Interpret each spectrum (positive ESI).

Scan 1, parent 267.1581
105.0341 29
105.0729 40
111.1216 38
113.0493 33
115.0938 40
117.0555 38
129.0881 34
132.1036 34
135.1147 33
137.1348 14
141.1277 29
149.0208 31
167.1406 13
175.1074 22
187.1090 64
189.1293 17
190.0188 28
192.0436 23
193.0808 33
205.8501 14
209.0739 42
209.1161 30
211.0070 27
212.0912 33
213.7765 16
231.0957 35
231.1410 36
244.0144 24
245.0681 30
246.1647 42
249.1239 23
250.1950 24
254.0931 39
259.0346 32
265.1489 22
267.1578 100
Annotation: Tentative composition C15H23O4+. This scan alone may not settle the call. Some main peaks are unassigned, so the spectrum may be mixed. tR 68 s.

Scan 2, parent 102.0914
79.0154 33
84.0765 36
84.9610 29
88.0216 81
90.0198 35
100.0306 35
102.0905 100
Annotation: Tentative composition C5H12NO+. Some main peaks are unassigned, so the spectrum may be mixed. tR 70 s.

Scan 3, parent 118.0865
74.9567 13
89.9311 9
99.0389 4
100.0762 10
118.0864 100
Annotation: The ion is C5H12NO2+. tR 72 s.

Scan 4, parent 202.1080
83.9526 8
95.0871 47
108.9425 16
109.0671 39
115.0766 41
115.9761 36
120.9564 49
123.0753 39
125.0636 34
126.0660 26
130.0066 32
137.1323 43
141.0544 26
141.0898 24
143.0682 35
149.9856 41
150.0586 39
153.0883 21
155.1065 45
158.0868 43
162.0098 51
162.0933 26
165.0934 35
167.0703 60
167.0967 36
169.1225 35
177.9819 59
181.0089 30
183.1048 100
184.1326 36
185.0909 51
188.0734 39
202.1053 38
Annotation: Tentative composition C9H16NO4+. Some main peaks are unassigned, so the spectrum may be mixed. tR 75 s.

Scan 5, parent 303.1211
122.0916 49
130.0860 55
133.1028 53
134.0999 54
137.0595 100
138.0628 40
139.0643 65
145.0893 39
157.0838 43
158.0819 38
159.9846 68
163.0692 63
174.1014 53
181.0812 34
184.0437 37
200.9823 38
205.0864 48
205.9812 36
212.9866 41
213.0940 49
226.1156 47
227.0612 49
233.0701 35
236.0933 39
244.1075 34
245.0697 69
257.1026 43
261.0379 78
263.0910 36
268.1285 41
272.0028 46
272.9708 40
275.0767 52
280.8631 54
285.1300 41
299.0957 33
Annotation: Tentative composition C15H20NaO5+. Some main peaks are unassigned, so the spectrum may be mixed. tR 76 s.

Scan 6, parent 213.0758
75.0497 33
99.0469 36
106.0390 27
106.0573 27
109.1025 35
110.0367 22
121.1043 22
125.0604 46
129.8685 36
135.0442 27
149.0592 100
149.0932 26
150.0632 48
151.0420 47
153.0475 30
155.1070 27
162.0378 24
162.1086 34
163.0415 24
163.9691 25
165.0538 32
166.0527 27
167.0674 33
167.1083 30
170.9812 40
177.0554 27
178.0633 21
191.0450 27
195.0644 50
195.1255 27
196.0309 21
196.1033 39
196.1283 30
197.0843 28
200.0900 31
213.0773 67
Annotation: Likely formula C10H12O5 ([M+H]+, ion C10H13O5+). Some main peaks are unassigned, so the spectrum may be mixed. tR 77 s.

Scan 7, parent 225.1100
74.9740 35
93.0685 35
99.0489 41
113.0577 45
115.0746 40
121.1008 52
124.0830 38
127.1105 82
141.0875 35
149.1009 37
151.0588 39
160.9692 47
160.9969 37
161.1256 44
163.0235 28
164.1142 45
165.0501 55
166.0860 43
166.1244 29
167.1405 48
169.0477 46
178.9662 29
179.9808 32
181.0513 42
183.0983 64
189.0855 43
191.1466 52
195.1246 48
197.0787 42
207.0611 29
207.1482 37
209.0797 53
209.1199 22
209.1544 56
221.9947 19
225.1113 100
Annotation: Tentative composition C10H18NaO4+. Some main peaks are unassigned, so the spectrum may be mixed. tR 78 s.

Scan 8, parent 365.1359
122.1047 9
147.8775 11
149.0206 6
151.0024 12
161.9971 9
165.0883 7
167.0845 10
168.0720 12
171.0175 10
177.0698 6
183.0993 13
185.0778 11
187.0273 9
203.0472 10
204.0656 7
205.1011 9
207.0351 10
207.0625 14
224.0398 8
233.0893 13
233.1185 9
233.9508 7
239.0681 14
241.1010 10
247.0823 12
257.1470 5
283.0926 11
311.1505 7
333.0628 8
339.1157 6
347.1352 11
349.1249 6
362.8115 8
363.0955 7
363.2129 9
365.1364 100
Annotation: Tentative composition C20H22NaO5+. Another ion of the same compound would help confirm this. tR 81 s.

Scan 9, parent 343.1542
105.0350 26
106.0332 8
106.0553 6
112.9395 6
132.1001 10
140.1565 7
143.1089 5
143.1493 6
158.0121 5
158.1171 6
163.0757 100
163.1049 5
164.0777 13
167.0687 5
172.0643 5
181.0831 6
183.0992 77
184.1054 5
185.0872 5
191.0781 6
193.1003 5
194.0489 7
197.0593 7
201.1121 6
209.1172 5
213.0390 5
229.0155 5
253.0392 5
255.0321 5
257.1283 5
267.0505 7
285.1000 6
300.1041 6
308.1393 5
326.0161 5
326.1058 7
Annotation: [M+H]+ of C20H22O5; a weak lead is Di(propylene glycol) dibenzoate, CC(COCC(C)OC(=O)c1ccccc1)OC(=O)c1ccccc1 or something close to it. Some main peaks are unassigned, so the spectrum may be mixed. tR 84 s.

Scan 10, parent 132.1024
86.0968 67 C5H12N+ (CH2O2 lost)
92.0435 13
97.0629 9
99.0094 16
113.0591 31
113.9612 13
115.0752 15 C6H11O2+ (NH3 lost)
132.1023 100 precursor
Annotation: Likely formula C6H13NO2 ([M+H]+, ion C6H14NO2+). This scan alone may not settle the call. (p = 0.79). tR 84 s.
Structure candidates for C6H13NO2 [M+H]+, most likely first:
13% Isoleucine, CCC(C)C(N)C(=O)O
4% Leucine, CC(C)CC(N)C(=O)O
83% none of these

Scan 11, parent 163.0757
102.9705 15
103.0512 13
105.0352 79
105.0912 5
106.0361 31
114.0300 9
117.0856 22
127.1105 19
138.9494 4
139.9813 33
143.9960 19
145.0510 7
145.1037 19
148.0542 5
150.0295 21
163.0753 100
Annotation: The ion is C10H11O2+. May be an in-source fragment. Some main peaks are unassigned, so the spectrum may be mixed. tR 85 s.

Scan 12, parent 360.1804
105.0320 20
163.0752 100 C10H11O2+
164.0786 14
164.1015 5
183.0993 7
283.0528 5
344.1606 6
Annotation: The ion is C20H26NO5+. This scan alone may not settle the call. (p = 0.96). tR 85 s.

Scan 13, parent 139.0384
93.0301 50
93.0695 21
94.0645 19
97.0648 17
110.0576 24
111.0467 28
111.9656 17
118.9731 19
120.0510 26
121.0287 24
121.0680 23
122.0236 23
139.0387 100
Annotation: The ion is C7H7O3+. This scan alone may not settle the call. tR 86 s.

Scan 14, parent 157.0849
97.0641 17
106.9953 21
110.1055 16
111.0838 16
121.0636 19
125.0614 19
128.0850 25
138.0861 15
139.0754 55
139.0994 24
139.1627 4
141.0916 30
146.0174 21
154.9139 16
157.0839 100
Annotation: Tentative composition C6H14NaO3+. This scan alone may not settle the call. tR 87 s.

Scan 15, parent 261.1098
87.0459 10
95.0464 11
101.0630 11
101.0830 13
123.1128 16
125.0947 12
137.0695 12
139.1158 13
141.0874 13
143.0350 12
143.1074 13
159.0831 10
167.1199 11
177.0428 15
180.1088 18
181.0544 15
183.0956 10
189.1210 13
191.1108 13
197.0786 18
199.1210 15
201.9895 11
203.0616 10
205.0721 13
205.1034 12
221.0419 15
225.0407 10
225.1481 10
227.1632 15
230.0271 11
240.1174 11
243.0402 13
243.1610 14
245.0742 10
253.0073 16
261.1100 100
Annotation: Tentative composition C13H18NaO4+. This scan alone may not settle the call. Some main peaks are unassigned, so the spectrum may be mixed. tR 90 s.

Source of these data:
Source: Homo sapiens
Instrument: maXis
Preparation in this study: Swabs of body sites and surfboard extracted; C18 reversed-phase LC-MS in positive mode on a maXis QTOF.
Sample: method: C18 reversed phase, positive mode, maXis
Dataset: Surferbiome Ireland
